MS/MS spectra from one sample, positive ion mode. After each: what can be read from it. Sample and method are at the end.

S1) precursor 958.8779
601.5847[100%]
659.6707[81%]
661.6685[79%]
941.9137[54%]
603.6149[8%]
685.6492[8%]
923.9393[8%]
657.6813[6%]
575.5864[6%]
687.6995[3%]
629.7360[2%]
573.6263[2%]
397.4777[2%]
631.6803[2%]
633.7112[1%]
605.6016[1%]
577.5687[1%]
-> Tentative composition C61H116NO6+. Retention time: 29.4 min.

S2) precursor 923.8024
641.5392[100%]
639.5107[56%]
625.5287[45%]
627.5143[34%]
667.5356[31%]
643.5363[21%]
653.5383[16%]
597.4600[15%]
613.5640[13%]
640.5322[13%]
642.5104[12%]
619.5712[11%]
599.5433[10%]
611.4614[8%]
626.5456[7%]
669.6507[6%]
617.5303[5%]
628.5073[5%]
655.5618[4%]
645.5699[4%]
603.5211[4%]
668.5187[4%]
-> Tentative composition C60H107O6+. This scan alone may not settle the call. Retention time: 29.0 min.

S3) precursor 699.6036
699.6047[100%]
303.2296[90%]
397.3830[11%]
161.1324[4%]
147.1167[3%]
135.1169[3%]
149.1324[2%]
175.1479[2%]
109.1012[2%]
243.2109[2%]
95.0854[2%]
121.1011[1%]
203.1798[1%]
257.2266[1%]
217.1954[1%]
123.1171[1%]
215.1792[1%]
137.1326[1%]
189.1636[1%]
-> [M+Na]+ of C47H80O2; probably SE 29:1/18:2, CCCCCC=CCC=CCCCCCCCC(=O)OC1CCC2(C)C(=CCC3C2CCC2(C)C(C(C)CCC(CC)C(C)C)CCC32)C1 or a near isomer. Class: Steroids and steroid derivatives. Retention time: 29.0 min.
Chance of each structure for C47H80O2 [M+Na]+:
  SE 29:1/18:2, CCCCCC=CCC=CCCCCCCCC(=O)OC1CCC2(C)C(=CCC3C2CCC2(C)C(C(C)CCC(CC)C(C)C)CCC32)C1 (79%)
  none of these (21%)
Annotated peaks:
  m/z 699.6047 C47H80NaO2+ precursor
  m/z 397.3830 C29H49+
  m/z 303.2296 C18H32NaO2+
  m/z 161.1324 C12H17+

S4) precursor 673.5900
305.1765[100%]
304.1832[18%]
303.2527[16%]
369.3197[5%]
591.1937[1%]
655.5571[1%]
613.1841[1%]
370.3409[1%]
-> The ion is C45H78NaO2+. This scan alone may not settle the call. Much of the strong signal is not assigned to this ion. Retention time: 29.5 min.

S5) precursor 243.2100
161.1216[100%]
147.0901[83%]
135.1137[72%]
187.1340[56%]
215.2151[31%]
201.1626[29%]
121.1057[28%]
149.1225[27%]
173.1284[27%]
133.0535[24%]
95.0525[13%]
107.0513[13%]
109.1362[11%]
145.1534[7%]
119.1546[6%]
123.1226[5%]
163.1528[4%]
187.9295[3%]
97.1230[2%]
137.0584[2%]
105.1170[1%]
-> The ion is C18H27+. This scan alone may not settle the call. Much of the strong signal is not assigned to this ion. Retention time: 29.2 min.

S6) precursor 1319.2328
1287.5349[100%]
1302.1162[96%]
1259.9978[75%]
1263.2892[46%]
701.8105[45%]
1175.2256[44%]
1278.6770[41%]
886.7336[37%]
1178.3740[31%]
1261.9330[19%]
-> Tentative composition C90H160NO4+. Another ion of the same compound would help confirm this. Much of the strong signal is not assigned to this ion. Retention time: 29.3 min.

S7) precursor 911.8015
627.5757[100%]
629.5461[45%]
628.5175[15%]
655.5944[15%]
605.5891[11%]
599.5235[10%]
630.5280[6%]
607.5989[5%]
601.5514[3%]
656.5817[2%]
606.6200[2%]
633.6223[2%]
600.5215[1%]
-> The ion is C57H108NaO6+. This scan alone may not settle the call. Retention time: 29.3 min.

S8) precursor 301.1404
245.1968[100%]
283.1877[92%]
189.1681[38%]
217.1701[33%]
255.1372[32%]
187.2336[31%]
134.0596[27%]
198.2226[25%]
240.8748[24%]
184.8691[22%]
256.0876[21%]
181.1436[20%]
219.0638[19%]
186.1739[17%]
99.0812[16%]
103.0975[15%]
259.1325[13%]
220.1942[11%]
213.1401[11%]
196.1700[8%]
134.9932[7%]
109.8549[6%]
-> Tentative composition C16H22NaO4+. This scan alone may not settle the call. Retention time: 29.4 min.

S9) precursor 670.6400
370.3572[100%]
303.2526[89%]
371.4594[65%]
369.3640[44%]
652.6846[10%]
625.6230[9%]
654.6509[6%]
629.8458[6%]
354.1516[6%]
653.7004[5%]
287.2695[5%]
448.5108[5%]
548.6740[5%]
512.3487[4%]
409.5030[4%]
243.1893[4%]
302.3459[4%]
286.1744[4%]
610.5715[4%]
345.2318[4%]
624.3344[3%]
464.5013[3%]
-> Tentative composition C45H82NO2+. The selected precursor is its M+2 isotope peak. Retention time: 29.2 min.

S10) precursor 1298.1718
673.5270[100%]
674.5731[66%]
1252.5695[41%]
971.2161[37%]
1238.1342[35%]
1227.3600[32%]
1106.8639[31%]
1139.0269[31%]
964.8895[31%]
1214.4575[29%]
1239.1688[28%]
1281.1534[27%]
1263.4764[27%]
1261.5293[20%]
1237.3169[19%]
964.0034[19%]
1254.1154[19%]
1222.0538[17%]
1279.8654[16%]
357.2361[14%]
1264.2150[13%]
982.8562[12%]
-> The ion is C90H153O4+. Another ion of the same compound would help confirm this. Much of the strong signal is not assigned to this ion. Retention time: 29.3 min.

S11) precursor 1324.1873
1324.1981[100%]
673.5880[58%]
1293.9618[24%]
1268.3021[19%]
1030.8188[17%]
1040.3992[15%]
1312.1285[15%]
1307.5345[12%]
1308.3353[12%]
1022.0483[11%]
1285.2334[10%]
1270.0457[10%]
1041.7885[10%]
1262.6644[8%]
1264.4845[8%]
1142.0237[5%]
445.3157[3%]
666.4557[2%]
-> Tentative composition C90H156NaO4+. Another ion of the same compound would help confirm this. Much of the strong signal is not assigned to this ion. Retention time: 29.1 min.

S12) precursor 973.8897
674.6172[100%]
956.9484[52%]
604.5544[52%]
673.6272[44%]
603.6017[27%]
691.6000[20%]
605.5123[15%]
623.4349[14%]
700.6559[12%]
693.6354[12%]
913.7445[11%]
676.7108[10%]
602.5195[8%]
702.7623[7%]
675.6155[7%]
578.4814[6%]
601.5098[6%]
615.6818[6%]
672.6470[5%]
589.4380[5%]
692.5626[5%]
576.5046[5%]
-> Tentative composition C61H117N2O6+. Another ion of the same compound would help confirm this. Retention time: 29.5 min.
Annotated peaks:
  m/z 691.6000 C42H79N2O5+
  m/z 672.6470 C41H86NO5+
  m/z 615.6818 C44H87+
  m/z 605.5123 C38H69O5+
  m/z 604.5544 C38H72N2O3+•

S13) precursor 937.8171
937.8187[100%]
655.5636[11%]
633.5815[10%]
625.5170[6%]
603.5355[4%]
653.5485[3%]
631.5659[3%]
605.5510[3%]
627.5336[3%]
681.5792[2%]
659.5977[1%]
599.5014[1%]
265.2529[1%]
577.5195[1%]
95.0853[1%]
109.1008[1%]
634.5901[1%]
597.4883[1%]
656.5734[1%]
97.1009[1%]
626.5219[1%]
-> C59H110NaO6+; most likely C59H110O6 as [M+Na]+. No structure assigned. Retention time: 29.3 min.
Annotated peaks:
  m/z 937.8187 C59H110NaO6+ precursor
  m/z 681.5792 C43H78NaO4+
  m/z 659.5977 C43H79O4+
  m/z 653.5485 C41H74NaO4+
  m/z 625.5170 C39H70NaO4+
  m/z 605.5510 C39H73O4+
  m/z 603.5355 C39H71O4+
  m/z 577.5195 C37H69O4+
  m/z 265.2529 C18H33O+
  m/z 109.1008 C8H13+
  m/z 97.1009 C7H13+
  m/z 95.0853 C7H11+

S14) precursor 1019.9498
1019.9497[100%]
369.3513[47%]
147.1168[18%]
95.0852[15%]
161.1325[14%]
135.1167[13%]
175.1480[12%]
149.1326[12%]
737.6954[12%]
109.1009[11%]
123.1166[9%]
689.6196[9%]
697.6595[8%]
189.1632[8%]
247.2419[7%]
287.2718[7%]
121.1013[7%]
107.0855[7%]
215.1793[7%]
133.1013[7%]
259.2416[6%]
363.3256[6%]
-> Tentatively CC(C)CCCC(C)C1CCC2C3CC=C4CC(CCCCCCCCC=CCCCCCCCC(=O)OC5CCC6(C)C(=CCC7C6CCC6(C)C(C(C)CCCC(C)C)CCC76)C5)CCC4(C)C3CCC12C or a related isomer (C72H122O2, [M+H]+). This scan alone may not settle the call. Retention time: 29.1 min.
Chance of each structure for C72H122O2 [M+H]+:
  CC(C)CCCC(C)C1CCC2C3CC=C4CC(CCCCCCCCC=CCCCCCCCC(=O)OC5CCC6(C)C(=CCC7C6CCC6(C)C(C(C)CCCC(C)C)CCC76)C5)CCC4(C)C3CCC12C (61%)
  none of these (39%)
Annotated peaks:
  m/z 1019.9497 C72H123O2+ precursor
  m/z 737.6954 C54H89+
  m/z 369.3513 C27H45+
  m/z 363.3256 C24H43O2+
  m/z 259.2416 C19H31+
  m/z 247.2419 C18H31+
  m/z 215.1793 C16H23+
  m/z 189.1632 C14H21+
  m/z 175.1480 C13H19+
  m/z 161.1325 C12H17+
  m/z 149.1326 C11H17+
  m/z 147.1168 C11H15+
  m/z 135.1167 C10H15+
  m/z 133.1013 C10H13+
  m/z 123.1166 C9H15+
  m/z 121.1013 C9H13+
  m/z 109.1009 C8H13+
  m/z 107.0855 C8H11+
  m/z 95.0852 C7H11+

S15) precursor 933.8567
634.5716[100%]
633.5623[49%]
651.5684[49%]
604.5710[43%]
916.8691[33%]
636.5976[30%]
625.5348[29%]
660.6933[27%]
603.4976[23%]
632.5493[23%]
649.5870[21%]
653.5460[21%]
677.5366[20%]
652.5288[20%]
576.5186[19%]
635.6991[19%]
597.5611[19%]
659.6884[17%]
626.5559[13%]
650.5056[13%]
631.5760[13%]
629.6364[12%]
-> Tentative composition C58H113N2O6+. This scan alone may not settle the call. Retention time: 29.0 min.

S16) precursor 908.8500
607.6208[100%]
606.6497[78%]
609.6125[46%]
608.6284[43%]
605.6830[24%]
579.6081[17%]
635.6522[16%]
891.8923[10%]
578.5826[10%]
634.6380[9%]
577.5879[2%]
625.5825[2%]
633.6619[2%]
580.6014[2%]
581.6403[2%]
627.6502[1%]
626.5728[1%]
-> Tentative composition C57H112NO6+. The selected precursor is its M+2 isotope peak. Retention time: 29.3 min.

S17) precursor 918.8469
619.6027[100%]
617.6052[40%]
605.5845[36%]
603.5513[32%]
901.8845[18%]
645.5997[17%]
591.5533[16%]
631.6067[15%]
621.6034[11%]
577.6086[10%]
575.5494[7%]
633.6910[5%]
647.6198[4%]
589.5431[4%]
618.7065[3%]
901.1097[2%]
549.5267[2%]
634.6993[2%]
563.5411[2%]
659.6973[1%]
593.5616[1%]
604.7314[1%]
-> Tentative composition C58H112NO6+. Retention time: 29.0 min.
Annotated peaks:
  m/z 645.5997 C39H81O6+
  m/z 633.6910 C44H89O+
  m/z 619.6027 C41H79O3+
  m/z 605.5845 C40H77O3+

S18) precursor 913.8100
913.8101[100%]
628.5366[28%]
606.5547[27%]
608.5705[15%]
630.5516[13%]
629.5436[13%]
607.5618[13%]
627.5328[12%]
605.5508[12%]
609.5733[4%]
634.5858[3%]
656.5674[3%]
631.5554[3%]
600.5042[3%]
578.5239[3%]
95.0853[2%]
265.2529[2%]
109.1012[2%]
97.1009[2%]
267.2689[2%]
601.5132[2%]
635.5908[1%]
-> Low-mass fragments fit 109.1012 C8H13+, 97.1009 C7H13+, 95.0853 C7H11+. Retention time: 29.3 min.

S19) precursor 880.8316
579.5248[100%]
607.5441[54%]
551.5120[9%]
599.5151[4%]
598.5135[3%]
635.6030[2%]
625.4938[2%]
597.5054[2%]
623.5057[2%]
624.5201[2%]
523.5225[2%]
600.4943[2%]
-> The ion is C55H110NO6+. Retention time: 29.4 min.

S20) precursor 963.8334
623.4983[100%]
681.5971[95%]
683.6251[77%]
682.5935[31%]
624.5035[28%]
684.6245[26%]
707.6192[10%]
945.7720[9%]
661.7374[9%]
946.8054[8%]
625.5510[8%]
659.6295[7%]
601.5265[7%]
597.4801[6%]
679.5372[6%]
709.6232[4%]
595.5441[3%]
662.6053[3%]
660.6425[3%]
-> Tentative composition C61H112NaO6+. Retention time: 29.4 min.
Annotated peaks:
  m/z 707.6192 C44H83O6+
  m/z 681.5971 C40H82NaO6+
  m/z 659.6295 C42H84NaO3+
  m/z 625.5510 C40H74NaO3+
  m/z 623.4983 C39H68NaO4+

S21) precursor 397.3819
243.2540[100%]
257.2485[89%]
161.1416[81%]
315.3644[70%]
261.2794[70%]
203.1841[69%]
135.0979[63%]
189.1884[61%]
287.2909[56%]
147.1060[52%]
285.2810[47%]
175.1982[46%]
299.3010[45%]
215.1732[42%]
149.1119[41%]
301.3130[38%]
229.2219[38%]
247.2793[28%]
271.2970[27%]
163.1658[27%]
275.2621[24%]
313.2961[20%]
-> Tentative composition C29H49+. This scan alone may not settle the call. Much of the strong signal is not assigned to this ion. Retention time: 29.0 min.

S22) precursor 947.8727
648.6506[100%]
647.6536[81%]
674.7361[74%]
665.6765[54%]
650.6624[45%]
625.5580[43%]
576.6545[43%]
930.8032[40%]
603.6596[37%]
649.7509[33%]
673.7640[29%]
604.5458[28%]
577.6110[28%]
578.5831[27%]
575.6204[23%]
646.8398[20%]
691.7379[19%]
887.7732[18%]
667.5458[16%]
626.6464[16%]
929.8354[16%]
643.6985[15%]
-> The ion is C59H115N2O6+. Another ion of the same compound would help confirm this. Retention time: 29.3 min.

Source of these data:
Acquired on: LTQ Velos ETD
Run type: pooled QC
Method: LC-MS/MS lipidomics, positive mode
Project: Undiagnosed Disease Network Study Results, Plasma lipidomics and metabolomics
